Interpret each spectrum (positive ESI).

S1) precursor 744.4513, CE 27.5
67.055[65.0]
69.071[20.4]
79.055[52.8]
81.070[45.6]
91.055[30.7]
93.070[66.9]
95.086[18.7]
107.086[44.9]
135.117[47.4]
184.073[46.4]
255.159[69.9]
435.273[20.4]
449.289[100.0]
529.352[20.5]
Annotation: Low-mass fragments fit 135.117 C10H15+, 107.086 C8H11+, 95.086 C7H11+, 93.070 C7H9+, 91.055 C7H7+, 81.070 C6H9+, 79.055 C6H7+. Tentative formulas, best first: C38H66NO13+, score 0.46.

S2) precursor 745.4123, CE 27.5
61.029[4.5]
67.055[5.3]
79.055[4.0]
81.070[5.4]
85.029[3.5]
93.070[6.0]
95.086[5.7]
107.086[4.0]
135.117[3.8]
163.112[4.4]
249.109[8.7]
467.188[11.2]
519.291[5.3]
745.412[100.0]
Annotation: Low-mass fragments fit 163.112 C11H15O+, 135.117 C10H15+, 107.086 C8H11+, 95.086 C7H11+, 93.070 C7H9+, 85.029 C4H5O2+, 81.070 C6H9+, 79.055 C6H7+.

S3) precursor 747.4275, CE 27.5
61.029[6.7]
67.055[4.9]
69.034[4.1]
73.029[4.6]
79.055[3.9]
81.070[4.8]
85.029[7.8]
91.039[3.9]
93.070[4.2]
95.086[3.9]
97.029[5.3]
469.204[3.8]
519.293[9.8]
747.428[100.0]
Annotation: C39H64NaO12+; most likely C39H64O12 as [M+Na]+. No structure assigned.
Peak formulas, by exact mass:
  61.029 = C2H5O2+
  67.055 = C5H7+
  69.034 = C4H5O+
  73.029 = C3H5O2+
  79.055 = C6H7+
  81.070 = C6H9+
  85.029 = C4H5O2+
  91.039 = C3H7O3+
  93.070 = C7H9+
  95.086 = C7H11+
  97.029 = C5H5O2+
  469.204 = C21H34NaO10+
  519.293 = C27H44NaO8+
  747.428 = C39H64NaO12+ (precursor)

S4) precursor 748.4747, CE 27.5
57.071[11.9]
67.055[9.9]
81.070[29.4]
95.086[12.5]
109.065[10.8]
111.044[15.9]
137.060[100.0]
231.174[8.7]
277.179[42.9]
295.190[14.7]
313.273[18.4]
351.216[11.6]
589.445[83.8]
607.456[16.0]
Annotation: Ion formula probably C38H71NO11P+.
Peak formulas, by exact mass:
  57.071 = C4H9+
  67.055 = C5H7+
  81.070 = C6H9+
  95.086 = C7H11+
  109.065 = C7H9O+
  111.044 = C6H7O2+
  137.060 = C8H9O2+
  231.174 = C16H23O+
  277.179 = C17H25O3+
  295.190 = C17H27O4+
  313.273 = C19H37O3+
  351.216 = C20H31O5+
  589.445 = C36H61O6+ (C2H10NO5P lost)
  607.456 = C36H63O7+ (C2H8NO4P lost)

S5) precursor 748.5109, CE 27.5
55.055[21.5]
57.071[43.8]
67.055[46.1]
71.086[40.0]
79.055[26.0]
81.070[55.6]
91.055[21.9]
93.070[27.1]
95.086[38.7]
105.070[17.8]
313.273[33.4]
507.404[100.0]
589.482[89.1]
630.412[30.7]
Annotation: A weak lead: PE 34:2;O2, C39H74NO10P, [M+H]+.
Peak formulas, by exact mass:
  55.055 = C4H7+
  57.071 = C4H9+
  67.055 = C5H7+
  71.086 = C5H11+
  79.055 = C6H7+
  81.070 = C6H9+
  91.055 = C7H7+
  93.070 = C7H9+
  95.086 = C7H11+
  105.070 = C8H9+
  313.273 = C19H37O3+
  507.404 = C31H55O5+
  589.482 = C37H65O5+ (C2H10NO5P lost)
  630.412 = C33H61NO8P+ (C6H14O2 lost)

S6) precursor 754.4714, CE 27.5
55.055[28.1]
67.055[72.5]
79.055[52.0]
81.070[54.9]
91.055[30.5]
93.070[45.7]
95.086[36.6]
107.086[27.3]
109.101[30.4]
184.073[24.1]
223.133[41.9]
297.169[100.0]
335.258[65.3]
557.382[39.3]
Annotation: Low-mass fragments fit 109.101 C8H13+, 107.086 C8H11+, 95.086 C7H11+, 93.070 C7H9+, 91.055 C7H7+, 79.055 C6H7+.

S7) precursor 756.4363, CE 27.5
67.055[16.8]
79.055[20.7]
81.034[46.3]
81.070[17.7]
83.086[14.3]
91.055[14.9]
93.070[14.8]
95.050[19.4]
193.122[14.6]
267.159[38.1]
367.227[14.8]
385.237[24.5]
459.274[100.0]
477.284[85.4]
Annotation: Low-mass fragments fit 95.050 C6H7O+, 93.070 C7H9+, 91.055 C7H7+, 83.086 C6H11+, 81.070 C6H9+, 81.034 C5H5O+, 79.055 C6H7+.

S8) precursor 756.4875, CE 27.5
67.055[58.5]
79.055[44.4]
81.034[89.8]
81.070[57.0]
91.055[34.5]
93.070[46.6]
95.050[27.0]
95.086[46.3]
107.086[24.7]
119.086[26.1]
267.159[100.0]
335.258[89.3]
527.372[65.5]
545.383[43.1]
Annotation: Tentative formulas, best first: C40H70NO12+, score 0.58. If C40H70NO12+: assigned ions: 545.383 C33H53O6+, 335.258 C21H35O3+, 267.159 C15H23O4+, 119.086 C9H11+, 107.086 C8H11+, 95.086 C7H11+, 95.050 C6H7O+, 93.070 C7H9+, 91.055 C7H7+, 81.070 C6H9+, 81.034 C5H5O+, 79.055 C6H7+, 67.055 C5H7+.

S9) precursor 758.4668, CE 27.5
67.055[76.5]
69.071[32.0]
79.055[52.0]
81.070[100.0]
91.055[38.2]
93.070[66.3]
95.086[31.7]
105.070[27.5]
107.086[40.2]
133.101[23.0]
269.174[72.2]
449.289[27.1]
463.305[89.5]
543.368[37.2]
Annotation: Ion formula probably C39H68NO13+.
Peak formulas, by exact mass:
  67.055 = C5H7+
  69.071 = C5H9+
  79.055 = C6H7+
  81.070 = C6H9+
  91.055 = C7H7+
  93.070 = C7H9+
  95.086 = C7H11+
  105.070 = C8H9+
  107.086 = C8H11+
  133.101 = C10H13+
  269.174 = C15H25O4+
  449.289 = C26H41O6+
  463.305 = C27H43O6+

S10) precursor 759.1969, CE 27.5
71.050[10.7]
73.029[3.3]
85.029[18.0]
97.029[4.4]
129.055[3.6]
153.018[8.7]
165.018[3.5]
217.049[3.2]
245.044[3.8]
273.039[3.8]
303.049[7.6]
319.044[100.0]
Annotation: Tentatively CC1OC(OCC2OC(Oc3c(-c4cc(O)c(O)c(O)c4)oc4cc(O)cc(O)c4c3=O)C(OC3OCC(O)C(O)C3O)C(O)C2O)C(O)C(O)C1O or a related isomer (C32H38O21, [M+H]+).
Peak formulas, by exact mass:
  71.050 = C4H7O+
  85.029 = C4H5O2+
  97.029 = C5H5O2+
  153.018 = C7H5O4+
  303.049 = C15H11O7+
  319.044 = C15H11O8+

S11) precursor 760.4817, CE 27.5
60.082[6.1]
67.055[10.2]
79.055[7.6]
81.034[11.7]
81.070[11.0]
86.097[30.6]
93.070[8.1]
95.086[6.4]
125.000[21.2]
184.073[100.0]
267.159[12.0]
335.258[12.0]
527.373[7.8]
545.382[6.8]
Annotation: Low-mass fragments fit 95.086 C7H11+, 93.070 C7H9+, 86.097 C5H12N+, 81.070 C6H9+, 81.034 C5H5O+, 79.055 C6H7+.

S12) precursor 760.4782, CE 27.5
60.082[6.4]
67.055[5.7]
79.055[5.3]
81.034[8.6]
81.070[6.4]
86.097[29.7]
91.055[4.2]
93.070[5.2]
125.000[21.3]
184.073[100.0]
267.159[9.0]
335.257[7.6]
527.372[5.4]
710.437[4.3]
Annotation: Low-mass fragments fit 93.070 C7H9+, 86.097 C5H12N+, 81.070 C6H9+, 81.034 C5H5O+, 79.055 C6H7+.

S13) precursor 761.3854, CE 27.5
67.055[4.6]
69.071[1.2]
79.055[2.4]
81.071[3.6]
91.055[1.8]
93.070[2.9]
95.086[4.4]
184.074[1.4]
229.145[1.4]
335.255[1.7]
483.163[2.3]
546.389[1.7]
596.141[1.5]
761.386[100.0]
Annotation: Low-mass fragments fit 91.055 C7H7+, 79.055 C6H7+.

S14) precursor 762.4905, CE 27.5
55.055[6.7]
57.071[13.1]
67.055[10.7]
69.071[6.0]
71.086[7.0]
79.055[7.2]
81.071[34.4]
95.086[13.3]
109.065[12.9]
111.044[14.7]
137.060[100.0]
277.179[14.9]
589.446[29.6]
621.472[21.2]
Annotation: Mass differences fit C2H8NO4P to 621.472. Low-mass fragments fit 111.044 C6H7O2+, 109.065 C7H9O+, 95.086 C7H11+, 79.055 C6H7+.

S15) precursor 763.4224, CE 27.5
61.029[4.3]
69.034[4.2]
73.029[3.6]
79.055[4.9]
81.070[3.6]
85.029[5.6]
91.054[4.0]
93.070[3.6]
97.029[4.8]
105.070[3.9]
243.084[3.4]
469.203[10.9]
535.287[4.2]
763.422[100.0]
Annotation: Low-mass fragments fit 105.070 C8H9+, 97.029 C5H5O2+, 93.070 C7H9+, 91.054 C7H7+, 85.029 C4H5O2+, 81.070 C6H9+, 79.055 C6H7+.

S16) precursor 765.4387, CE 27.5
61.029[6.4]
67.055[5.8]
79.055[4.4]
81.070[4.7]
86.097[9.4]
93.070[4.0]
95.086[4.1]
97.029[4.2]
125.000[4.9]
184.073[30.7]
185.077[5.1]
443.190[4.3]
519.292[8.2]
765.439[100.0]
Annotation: Low-mass fragments fit 97.029 C5H5O2+, 95.086 C7H11+, 93.070 C7H9+, 86.097 C5H12N+, 81.070 C6H9+.

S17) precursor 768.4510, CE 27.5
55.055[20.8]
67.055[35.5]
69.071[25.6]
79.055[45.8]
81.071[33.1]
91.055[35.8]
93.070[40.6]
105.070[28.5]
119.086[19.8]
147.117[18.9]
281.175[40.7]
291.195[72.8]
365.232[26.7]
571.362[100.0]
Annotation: C40H66NO13+; most likely C40H62O13 as [M+NH4]+. No structure assigned.
Peak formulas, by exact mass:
  55.055 = C4H7+
  67.055 = C5H7+
  69.071 = C5H9+
  79.055 = C6H7+
  81.071 = C6H9+
  91.055 = C7H7+
  93.070 = C7H9+
  105.070 = C8H9+
  119.086 = C9H11+
  147.117 = C11H15+
  281.175 = C16H25O4+
  291.195 = C18H27O3+
  365.232 = C21H33O5+
  571.362 = C34H51O7+ (C6H15NO6 lost)

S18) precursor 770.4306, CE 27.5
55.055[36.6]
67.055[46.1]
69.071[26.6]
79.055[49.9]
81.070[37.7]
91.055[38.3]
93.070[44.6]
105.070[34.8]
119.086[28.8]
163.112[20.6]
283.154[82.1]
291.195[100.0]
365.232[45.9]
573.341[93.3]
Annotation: C39H64NO14+; most likely C39H60O14 as [M+NH4]+. No structure assigned.
Peak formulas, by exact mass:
  55.055 = C4H7+
  67.055 = C5H7+
  69.071 = C5H9+
  79.055 = C6H7+
  81.070 = C6H9+
  91.055 = C7H7+
  93.070 = C7H9+
  105.070 = C8H9+
  119.086 = C9H11+
  163.112 = C11H15O+
  283.154 = C15H23O5+
  291.195 = C18H27O3+
  365.232 = C21H33O5+
  573.341 = C33H49O8+ (C6H15NO6 lost)

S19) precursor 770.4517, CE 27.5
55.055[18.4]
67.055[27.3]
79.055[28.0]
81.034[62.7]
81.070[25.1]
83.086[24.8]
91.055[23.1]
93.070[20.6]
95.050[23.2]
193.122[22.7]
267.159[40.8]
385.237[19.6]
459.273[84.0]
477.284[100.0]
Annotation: Low-mass fragments fit 95.050 C6H7O+, 93.070 C7H9+, 91.055 C7H7+, 83.086 C6H11+, 81.070 C6H9+, 81.034 C5H5O+, 79.055 C6H7+.

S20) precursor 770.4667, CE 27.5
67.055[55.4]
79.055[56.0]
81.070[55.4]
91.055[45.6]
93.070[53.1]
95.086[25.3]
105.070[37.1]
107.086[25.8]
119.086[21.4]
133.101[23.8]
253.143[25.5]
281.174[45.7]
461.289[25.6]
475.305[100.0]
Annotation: Low-mass fragments fit 133.101 C10H13+, 119.086 C9H11+, 107.086 C8H11+, 105.070 C8H9+, 95.086 C7H11+, 93.070 C7H9+, 91.055 C7H7+, 81.070 C6H9+, 79.055 C6H7+.

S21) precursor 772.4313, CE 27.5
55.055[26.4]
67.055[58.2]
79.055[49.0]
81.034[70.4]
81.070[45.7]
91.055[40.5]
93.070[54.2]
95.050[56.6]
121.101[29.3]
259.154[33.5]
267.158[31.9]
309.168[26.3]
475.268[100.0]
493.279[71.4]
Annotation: Low-mass fragments fit 121.101 C9H13+, 95.050 C6H7O+, 93.070 C7H9+, 91.055 C7H7+, 81.070 C6H9+, 81.034 C5H5O+, 79.055 C6H7+.

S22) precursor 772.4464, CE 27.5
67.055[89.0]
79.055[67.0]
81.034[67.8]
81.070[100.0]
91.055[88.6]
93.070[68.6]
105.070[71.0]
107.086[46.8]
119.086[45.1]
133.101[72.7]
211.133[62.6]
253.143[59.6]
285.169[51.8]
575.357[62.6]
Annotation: C39H66NO14+; most likely C39H62O14 as [M+NH4]+. No structure assigned.
Peak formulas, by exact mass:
  67.055 = C5H7+
  79.055 = C6H7+
  81.034 = C5H5O+
  81.070 = C6H9+
  91.055 = C7H7+
  93.070 = C7H9+
  105.070 = C8H9+
  107.086 = C8H11+
  119.086 = C9H11+
  133.101 = C10H13+
  211.133 = C12H19O3+
  253.143 = C14H21O4+
  285.169 = C15H25O5+
  575.357 = C33H51O8+ (C6H15NO6 lost)

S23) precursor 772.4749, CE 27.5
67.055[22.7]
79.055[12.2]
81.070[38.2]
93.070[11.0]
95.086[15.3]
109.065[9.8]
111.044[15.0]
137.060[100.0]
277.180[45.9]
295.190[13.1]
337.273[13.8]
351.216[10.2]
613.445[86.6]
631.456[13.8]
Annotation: Mass differences fit C2H8NO4P to 631.456. Low-mass fragments fit 111.044 C6H7O2+, 109.065 C7H9O+, 95.086 C7H11+, 93.070 C7H9+, 81.070 C6H9+, 79.055 C6H7+.

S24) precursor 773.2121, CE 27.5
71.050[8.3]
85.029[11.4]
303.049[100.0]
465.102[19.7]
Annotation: C33H41O21+; most likely C33H40O21 as [M+H]+. No structure assigned. Class: Flavonoids.
Possible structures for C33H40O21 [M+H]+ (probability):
  0.08 CC1OC(OC2C(Oc3c(-c4ccc(O)c(O)c4)oc4cc(OC5OC(CO)C(O)C(O)C5O)cc(O)c4c3=O)OC(CO)C(O)C2O)C(O)C(O)C1O
  0.04 CC1OC(OCC2OC(Oc3c(-c4ccc(O)cc4)oc4cc(O)c(OC5OC(CO)C(O)C(O)C5O)c(O)c4c3=O)C(O)C(O)C2O)C(O)C(O)C1O
  0.03 CC1OC(OCC2OC(Oc3cc(O)c4c(=O)c(OC5OC(CO)C(O)C(O)C5O)c(-c5ccc(O)c(O)c5)oc4c3)C(O)C(O)C2O)C(O)C(O)C1O
  0.85 something else
Peak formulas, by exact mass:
  71.050 = C4H7O+
  85.029 = C4H5O2+
  303.049 = C15H11O7+
  465.102 = C21H21O12+

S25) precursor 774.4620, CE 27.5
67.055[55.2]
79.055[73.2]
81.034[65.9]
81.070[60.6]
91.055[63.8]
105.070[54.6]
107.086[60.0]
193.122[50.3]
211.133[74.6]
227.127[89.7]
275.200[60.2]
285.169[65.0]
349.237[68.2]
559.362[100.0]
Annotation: C39H68NO14+; most likely C39H64O14 as [M+NH4]+. No structure assigned.
Peak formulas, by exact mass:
  67.055 = C5H7+
  79.055 = C6H7+
  81.034 = C5H5O+
  81.070 = C6H9+
  91.055 = C7H7+
  105.070 = C8H9+
  107.086 = C8H11+
  193.122 = C12H17O2+
  211.133 = C12H19O3+
  227.127 = C12H19O4+
  275.200 = C18H27O2+
  285.169 = C15H25O5+
  349.237 = C21H33O4+

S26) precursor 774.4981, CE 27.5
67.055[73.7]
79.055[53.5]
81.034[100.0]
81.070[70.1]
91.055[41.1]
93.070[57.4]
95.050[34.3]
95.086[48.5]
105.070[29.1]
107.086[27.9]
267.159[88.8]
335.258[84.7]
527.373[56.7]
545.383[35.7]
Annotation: Low-mass fragments fit 107.086 C8H11+, 105.070 C8H9+, 95.086 C7H11+, 95.050 C6H7O+, 93.070 C7H9+, 91.055 C7H7+, 81.070 C6H9+, 81.034 C5H5O+, 79.055 C6H7+.

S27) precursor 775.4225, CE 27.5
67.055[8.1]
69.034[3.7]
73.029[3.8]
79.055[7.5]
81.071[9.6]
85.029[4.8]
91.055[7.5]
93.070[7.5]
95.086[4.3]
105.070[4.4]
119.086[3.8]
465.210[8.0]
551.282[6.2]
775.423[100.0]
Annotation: Low-mass fragments fit 119.086 C9H11+, 105.070 C8H9+, 95.086 C7H11+, 93.070 C7H9+, 91.055 C7H7+, 85.029 C4H5O2+, 69.034 C4H5O+.

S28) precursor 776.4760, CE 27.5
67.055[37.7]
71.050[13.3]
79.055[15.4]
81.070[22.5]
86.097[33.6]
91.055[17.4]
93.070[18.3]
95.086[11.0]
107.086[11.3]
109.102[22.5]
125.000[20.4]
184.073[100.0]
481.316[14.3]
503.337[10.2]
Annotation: Low-mass fragments fit 109.102 C8H13+, 107.086 C8H11+, 95.086 C7H11+, 93.070 C7H9+, 91.055 C7H7+, 86.097 C5H12N+, 81.070 C6H9+.

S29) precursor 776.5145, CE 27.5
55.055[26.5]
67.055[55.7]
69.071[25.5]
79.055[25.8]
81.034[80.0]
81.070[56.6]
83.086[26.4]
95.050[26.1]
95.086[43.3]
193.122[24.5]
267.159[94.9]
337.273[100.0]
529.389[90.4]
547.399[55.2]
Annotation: Low-mass fragments fit 95.086 C7H11+, 95.050 C6H7O+, 83.086 C6H11+, 81.070 C6H9+, 81.034 C5H5O+.

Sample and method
Species named by the depositors: Kadsura longipedunculata
Acquired on: Q Exactive
Data set: Reference metabolome of Kadsura longipedunculata, several tissues, redundant spectra removed
